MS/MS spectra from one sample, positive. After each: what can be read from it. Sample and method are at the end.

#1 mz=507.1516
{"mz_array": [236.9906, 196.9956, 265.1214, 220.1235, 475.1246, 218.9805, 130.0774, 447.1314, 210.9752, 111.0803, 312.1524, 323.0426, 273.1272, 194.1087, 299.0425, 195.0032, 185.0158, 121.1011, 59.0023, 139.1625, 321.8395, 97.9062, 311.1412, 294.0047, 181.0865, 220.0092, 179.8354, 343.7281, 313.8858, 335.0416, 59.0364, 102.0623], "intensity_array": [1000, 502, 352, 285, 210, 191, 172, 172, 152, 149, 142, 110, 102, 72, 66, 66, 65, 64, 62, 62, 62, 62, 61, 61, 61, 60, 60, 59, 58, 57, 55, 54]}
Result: Mass differences fit CH4O to 475.1246, C2H4O2 to 447.1314. Fragments with one fitting formula: 121.1011 C9H13+, 111.0803 C7H11O+. Formula: undetermined. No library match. Retention time: 21.0 min.

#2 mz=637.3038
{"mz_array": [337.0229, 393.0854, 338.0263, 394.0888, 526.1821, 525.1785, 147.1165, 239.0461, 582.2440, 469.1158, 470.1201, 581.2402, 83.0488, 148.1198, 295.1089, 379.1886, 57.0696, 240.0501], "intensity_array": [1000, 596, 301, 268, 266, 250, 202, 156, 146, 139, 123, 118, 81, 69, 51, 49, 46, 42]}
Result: Mass differences fit C4H8 to 581.2402. Best ion formula, uncertain: C33H51O8P2+. Retention time: 20.9 min.
Structure candidates for C33H50O8P2 [M+H]+, most likely first: CC(C)(C)c1ccc(OP2(=O)OCC3(CO2)COP(=O)(Oc2ccc(C(C)(C)C)cc2C(C)(C)C)OC3)c(C(C)(C)C)c1, p=0.21 | CC(C)(C)c1cccc(C(C)(C)C)c1OP1(=O)OCC2(CO1)COP(=O)(Oc1c(C(C)(C)C)cccc1C(C)(C)C)OC2 (in silico), p=0.06 | other, p=0.73

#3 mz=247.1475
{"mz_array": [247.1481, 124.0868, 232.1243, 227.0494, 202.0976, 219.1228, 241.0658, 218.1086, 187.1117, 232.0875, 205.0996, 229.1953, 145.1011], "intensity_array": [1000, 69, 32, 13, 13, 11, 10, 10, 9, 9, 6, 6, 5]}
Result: Best ion formula, uncertain: C19H19+. Possibly formed in the source. Retention time: 20.5 min.

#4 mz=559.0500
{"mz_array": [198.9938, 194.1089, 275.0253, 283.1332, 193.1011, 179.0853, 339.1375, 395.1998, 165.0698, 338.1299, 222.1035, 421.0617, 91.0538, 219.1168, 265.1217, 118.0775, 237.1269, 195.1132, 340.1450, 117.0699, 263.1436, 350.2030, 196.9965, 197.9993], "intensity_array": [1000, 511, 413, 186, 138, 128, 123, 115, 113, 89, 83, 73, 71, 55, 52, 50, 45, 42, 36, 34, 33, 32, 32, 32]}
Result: Fragments with one fitting formula: 165.0698 C13H9+, 91.0538 C7H7+. Formula: undetermined. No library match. Retention time: 21.2 min.

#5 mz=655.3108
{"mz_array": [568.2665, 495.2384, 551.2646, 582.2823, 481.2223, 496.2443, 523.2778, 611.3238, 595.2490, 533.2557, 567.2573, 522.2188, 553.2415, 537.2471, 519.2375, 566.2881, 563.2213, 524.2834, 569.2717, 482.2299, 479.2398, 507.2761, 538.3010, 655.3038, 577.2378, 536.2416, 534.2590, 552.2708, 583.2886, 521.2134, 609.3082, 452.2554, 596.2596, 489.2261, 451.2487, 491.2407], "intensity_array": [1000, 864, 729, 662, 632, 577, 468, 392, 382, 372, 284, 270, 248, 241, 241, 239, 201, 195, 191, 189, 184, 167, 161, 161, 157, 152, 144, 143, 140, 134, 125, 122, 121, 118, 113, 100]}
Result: Formula: undetermined. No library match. Retention time: 20.1 min.

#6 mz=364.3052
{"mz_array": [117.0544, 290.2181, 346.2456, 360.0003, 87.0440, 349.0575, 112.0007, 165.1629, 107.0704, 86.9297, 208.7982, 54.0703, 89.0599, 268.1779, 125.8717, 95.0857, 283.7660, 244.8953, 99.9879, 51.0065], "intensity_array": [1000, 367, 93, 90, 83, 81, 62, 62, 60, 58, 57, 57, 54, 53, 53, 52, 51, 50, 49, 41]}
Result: Best ion formula, uncertain: C19H42NO5+. This scan alone may not settle the call. Retention time: 20.4 min.

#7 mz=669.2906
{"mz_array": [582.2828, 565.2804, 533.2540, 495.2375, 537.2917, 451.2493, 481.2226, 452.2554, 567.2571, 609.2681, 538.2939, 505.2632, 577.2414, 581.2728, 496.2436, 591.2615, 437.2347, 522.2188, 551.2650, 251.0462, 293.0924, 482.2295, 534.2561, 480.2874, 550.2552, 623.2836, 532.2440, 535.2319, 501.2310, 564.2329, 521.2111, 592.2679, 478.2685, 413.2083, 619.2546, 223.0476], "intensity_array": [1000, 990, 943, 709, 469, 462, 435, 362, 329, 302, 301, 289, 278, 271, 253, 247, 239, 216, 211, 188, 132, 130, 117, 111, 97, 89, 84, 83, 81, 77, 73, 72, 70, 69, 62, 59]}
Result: Mass differences fit C2H4O2 to 609.2681. Best ion formula, uncertain: C37H41N4O8+. Retention time: 21.0 min.

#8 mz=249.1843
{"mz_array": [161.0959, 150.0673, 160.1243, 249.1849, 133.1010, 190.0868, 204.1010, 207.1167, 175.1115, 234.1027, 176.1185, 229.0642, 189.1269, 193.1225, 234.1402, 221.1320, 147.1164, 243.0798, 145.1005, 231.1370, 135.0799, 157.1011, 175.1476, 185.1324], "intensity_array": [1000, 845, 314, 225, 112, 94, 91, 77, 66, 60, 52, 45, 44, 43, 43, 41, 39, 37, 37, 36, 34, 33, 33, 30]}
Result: Likely formula C16H24O2 ([M+H]+, ion C16H25O2+). Retention time: 20.1 min.

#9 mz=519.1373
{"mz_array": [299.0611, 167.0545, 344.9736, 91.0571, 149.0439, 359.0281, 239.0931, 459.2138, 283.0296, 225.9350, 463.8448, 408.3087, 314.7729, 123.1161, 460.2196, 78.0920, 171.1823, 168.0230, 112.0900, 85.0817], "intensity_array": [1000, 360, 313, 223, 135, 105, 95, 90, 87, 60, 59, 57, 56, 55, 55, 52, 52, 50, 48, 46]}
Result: Likely siloxane background ion. Retention time: 21.1 min.

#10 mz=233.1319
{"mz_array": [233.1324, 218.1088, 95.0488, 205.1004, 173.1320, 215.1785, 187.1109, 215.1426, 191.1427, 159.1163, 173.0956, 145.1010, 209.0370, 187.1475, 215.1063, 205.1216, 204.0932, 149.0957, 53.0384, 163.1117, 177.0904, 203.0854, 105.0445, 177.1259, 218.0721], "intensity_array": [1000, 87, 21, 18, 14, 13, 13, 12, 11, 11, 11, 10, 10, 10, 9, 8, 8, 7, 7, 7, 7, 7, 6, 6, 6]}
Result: Mass differences fit C2H4 to 205.1004. Best ion formula, uncertain: C18H17+. Retention time: 20.1 min.

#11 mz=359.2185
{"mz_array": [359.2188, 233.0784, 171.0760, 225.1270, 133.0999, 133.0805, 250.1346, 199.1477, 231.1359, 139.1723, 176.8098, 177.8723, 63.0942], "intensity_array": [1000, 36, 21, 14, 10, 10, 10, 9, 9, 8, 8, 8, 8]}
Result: Fragments: 233.0784 C11H14NaO4+, 133.0999 C10H13+. Best ion formula, uncertain: C20H32NaO4+. Retention time: 20.5 min.

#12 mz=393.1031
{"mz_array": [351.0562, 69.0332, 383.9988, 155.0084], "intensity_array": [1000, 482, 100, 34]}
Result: Mass differences fit C3H6 to 351.0562. Fragments with one fitting formula: 69.0332 C4H5O+. Formula candidates: C16H17N4O8+ 0.13. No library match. Retention time: 20.2 min.

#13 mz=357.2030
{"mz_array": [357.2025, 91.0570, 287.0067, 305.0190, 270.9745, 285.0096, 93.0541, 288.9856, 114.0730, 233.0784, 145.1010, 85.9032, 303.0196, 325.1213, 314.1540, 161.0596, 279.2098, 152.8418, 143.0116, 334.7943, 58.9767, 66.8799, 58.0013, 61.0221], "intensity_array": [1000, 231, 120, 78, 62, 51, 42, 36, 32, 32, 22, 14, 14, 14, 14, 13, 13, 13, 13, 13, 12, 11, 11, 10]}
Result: Best ion formula, uncertain: C20H30NaO4+. This scan alone may not settle the call. Retention time: 20.3 min.

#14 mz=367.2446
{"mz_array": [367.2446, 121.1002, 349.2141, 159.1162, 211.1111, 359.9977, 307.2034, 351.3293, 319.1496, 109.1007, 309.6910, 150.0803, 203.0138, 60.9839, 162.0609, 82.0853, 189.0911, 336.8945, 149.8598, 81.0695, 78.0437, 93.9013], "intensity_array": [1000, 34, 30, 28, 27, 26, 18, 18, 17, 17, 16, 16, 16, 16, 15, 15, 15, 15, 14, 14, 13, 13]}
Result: Best ion formula, uncertain: C19H36NaO5+. Another ion of the same compound would help confirm this. Retention time: 19.9 min.

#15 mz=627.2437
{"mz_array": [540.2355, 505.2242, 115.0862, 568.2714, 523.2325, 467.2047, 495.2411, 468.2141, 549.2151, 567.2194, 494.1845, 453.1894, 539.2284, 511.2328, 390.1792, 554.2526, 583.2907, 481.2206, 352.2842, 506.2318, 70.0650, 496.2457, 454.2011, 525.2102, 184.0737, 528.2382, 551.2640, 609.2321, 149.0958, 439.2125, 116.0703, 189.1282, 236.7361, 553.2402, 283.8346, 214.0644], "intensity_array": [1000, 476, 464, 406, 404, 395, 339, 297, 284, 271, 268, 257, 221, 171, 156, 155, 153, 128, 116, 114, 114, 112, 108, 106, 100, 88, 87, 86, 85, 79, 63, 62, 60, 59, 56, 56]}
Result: Likely formula C34H34N4O8 ([M+H]+, ion C34H35N4O8+). Likely class: Tetrapyrroles and derivatives. This scan alone may not settle the call. Retention time: 19.9 min.

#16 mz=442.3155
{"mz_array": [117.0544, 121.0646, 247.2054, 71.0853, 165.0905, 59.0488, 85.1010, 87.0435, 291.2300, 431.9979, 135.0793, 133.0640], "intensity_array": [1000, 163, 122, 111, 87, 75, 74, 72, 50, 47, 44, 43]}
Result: Peaks explained: 247.2054 C17H27O+, 165.0905 C10H13O2+, 121.0646 C8H9O+, 117.0544 C5H9O3+, 71.0853 C5H11+, 59.0488 C3H7O+. Tentatively CCCCCCCCCc1ccc(OCCOCCOCCOCC(=O)OC)cc1 or a related isomer (C24H40O6, [M+NH4]+). Retention time: 20.4 min.
Structure candidates for C24H40O6 [M+NH4]+, most likely first: CCCCCCCCCc1ccc(OCCOCCOCCOCC(=O)OC)cc1, p=0.43 | CCCCCCC(C)(C)c1ccc(OCCOCCOCCOCC(=O)OC)cc1 (in silico), p=0.04 | other, p=0.53

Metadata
Source given for the study: environmental samples
Instrument: Q Exactive
Preparation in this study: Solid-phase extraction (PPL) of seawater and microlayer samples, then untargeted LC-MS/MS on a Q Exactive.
Setting: seaspray mesocosm
Extract: solid-phase extraction (PPL)
Material: dissolved organic matter
Dataset: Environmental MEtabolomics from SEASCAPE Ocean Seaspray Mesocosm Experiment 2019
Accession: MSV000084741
